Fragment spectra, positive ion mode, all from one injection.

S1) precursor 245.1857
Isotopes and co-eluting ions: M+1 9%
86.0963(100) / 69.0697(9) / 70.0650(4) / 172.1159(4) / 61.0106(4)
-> [M+H]+ of C12H24N2O3; a weak lead is H-Leu-Ile-OH, CCC(C)C(NC(=O)C(N)CC(C)C)C(=O)O or something close to it. Retention 5.4 min. Energy setting: 50.
Fragment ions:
- 86.0963 C5H12N+
- 70.0650 C4H8N+
- 69.0697 C5H9+

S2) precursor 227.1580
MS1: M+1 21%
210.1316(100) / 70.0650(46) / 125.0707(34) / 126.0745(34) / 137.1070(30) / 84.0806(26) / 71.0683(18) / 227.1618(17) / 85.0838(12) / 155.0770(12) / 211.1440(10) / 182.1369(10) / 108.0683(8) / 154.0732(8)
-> The ion is C11H20N3O2+. The selected precursor is its M+1 isotope peak. Retention 5.4 min. Energy setting: 50.

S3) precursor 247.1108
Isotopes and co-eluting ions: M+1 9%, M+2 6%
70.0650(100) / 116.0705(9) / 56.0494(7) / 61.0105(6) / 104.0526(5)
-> Likely Methionylproline, CSCCC(N)C(=O)N1CCCC1C(=O)O or a close isomer (C10H18N2O3S, [M+H]+). Class: Carboxylic acids and derivatives. Retention 5.4 min. Energy setting: 50.
Fragment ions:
- 116.0705 C5H10NO2+
- 104.0526 C4H10NS+
- 70.0650 C4H8N+
- 61.0105 C2H5S+
- 56.0494 C3H6N+
Candidates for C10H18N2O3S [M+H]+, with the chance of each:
- Methionylproline, CSCCC(N)C(=O)N1CCCC1C(=O)O, p=73%
- Prolyl-Methionine, CSCCC(NC(=O)C1CCCN1)C(=O)O, p=4%
- other, p=23%

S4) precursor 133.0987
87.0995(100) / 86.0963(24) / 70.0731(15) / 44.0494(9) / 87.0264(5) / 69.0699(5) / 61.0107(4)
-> Small ions: 86.0963 C5H12N+, 44.0494 C2H6N+. Often a marker: 86.0963 (leucine or isoleucine immonium); isomers are possible. The spectrum may be mixed. Retention 5.4 min. Energy setting: 50.

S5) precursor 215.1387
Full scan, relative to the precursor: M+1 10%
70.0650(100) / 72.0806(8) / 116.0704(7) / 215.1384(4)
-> Likely H-Pro-Val-OH, CC(C)C(NC(=O)C1CCCN1)C(=O)O or a close isomer (C10H18N2O3, [M+H]+). Class: Carboxylic acids and derivatives. Retention 5.4 min. Energy setting: 50.
Fragment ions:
- 215.1384 C10H19N2O3+ (precursor)
- 116.0704 C5H10NO2+ (C5H9NO lost)
- 72.0806 C4H10N+
- 70.0650 C4H8N+
Candidates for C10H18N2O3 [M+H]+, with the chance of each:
- H-Pro-Val-OH, CC(C)C(NC(=O)C1CCCN1)C(=O)O, p=78%
- other, p=22%

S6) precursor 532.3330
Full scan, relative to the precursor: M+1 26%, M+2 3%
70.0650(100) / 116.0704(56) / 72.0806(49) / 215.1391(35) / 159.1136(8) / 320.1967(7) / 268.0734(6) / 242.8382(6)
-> Small ions: 116.0704 C5H10NO2+, 72.0806 C4H10N+, 70.0650 C4H8N+. Often a marker: 70.0650 (proline immonium); isomers are possible. Retention 5.4 min. Energy setting: 50.

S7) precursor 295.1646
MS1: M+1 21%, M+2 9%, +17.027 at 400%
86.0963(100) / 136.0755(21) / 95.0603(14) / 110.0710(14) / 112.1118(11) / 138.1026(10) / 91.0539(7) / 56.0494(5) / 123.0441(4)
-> Likely H-Leu-Tyr-OH, CC(C)CC(N)C(=O)NC(Cc1ccc(O)cc1)C(=O)O or a close isomer (C15H22N2O4, [M+H]+). Class: Carboxylic acids and derivatives. This scan alone may not settle the call. Retention 5.4 min. Energy setting: 50.
Fragment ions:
- 136.0755 C8H10NO+
- 123.0441 C7H7O2+
- 112.1118 C7H14N+
- 95.0603 C5H7N2+
- 91.0539 C7H7+
- 86.0963 C5H12N+
- 56.0494 C3H6N+
Candidates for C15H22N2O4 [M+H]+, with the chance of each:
- H-Leu-Tyr-OH, CC(C)CC(N)C(=O)NC(Cc1ccc(O)cc1)C(=O)O, p=27%
- Ile-Tyr, CCC(C)C(N)C(=O)NC(Cc1ccc(O)cc1)C(=O)O, p=13%
- other, p=60%

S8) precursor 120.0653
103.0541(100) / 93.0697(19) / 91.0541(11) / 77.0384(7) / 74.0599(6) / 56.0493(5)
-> The ion is C4H10NO3+. The spectrum may be mixed. Retention 5.4 min. Energy setting: 50.

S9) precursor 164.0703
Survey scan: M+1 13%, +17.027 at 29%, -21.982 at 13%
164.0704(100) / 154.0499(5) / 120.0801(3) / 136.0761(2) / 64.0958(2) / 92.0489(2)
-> Ion formula probably C9H10NO2+. Retention 5.4 min. Energy setting: 50.

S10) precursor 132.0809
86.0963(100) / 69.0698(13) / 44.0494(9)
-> Ion formula probably C9H10N+. May be an in-source fragment. Much of the strong signal is not assigned to this ion. The spectrum may be mixed. Retention 5.4 min. Energy setting: 50.

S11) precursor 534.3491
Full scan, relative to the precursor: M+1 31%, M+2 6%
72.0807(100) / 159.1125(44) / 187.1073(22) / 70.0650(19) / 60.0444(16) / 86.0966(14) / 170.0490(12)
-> Small ions: 159.1125 C7H15N2O2+, 86.0966 C5H12N+, 72.0807 C4H10N+, 70.0650 C4H8N+, 60.0444 C2H6NO+. Often a marker: 70.0650 (proline immonium); isomers are possible. Retention 5.4 min. Energy setting: 50.

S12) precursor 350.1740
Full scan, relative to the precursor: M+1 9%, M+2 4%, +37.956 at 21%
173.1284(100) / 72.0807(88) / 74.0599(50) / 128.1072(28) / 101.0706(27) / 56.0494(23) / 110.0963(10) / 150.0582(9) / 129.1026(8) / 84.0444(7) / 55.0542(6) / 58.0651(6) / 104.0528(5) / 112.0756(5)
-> [M+H]+ of C14H27N3O5S; a weak lead is Thr-Val-Met, CSCCC(NC(=O)C(NC(=O)C(N)C(C)O)C(C)C)C(=O)O or something close to it. Retention 5.4 min. Energy setting: 50.
Fragment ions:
- 173.1284 C8H17N2O2+
- 150.0582 C5H12NO2S+
- 129.1026 C6H13N2O+
- 128.1072 C7H14NO+
- 112.0756 C6H10NO+
- 110.0963 C7H12N+
- 104.0528 C4H10NS+
- 101.0706 C4H9N2O+
- 84.0444 C4H6NO+
- 74.0599 C3H8NO+
- 72.0807 C4H10N+
- 58.0651 C3H8N+
- 56.0494 C3H6N+
- 55.0542 C4H7+
Candidates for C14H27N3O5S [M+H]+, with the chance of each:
- Thr-Val-Met, CSCCC(NC(=O)C(NC(=O)C(N)C(C)O)C(C)C)C(=O)O, p=68%
- Val-Thr-Met, CSCCC(NC(=O)C(NC(=O)C(N)C(C)C)C(C)O)C(=O)O, p=5%
- other, p=27%

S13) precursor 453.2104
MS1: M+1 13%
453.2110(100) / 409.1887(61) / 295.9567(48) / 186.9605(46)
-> The ion is C19H34KN4O6+. This ion alone may not settle the call. Retention 5.4 min. Energy setting: 50.

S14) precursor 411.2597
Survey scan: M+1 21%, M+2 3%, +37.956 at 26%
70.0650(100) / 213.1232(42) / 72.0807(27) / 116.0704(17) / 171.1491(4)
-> [M+H]+ of C20H34N4O5; a weak lead is CC(C)C(N)C(=O)NC(C(=O)N1CCCC1C(=O)N1CCCC1C(=O)O)C(C)C or something close to it. Class: Polypeptides. Retention 5.4 min. Energy setting: 50.
Fragment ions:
- 213.1232 C10H17N2O3+
- 171.1491 C9H19N2O+
- 116.0704 C5H10NO2+
- 72.0807 C4H10N+
- 70.0650 C4H8N+
Candidates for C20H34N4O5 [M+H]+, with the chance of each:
- CC(C)C(N)C(=O)NC(C(=O)N1CCCC1C(=O)N1CCCC1C(=O)O)C(C)C, p=56%
- other, p=44%

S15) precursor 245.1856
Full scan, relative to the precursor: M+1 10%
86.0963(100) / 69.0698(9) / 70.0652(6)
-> [M+H]+ of C12H24N2O3; a weak lead is H-Leu-Ile-OH, CCC(C)C(NC(=O)C(N)CC(C)C)C(=O)O or something close to it. Class: Carboxylic acids and derivatives. Retention 5.5 min. Energy setting: 50.
Fragment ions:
- 86.0963 C5H12N+
- 70.0652 C4H8N+
- 69.0698 C5H9+

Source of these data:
Instrument: Thermo Orbitrap Exploris 240
Run type: pooled QC
This injection: material: Bacterial cells
Project: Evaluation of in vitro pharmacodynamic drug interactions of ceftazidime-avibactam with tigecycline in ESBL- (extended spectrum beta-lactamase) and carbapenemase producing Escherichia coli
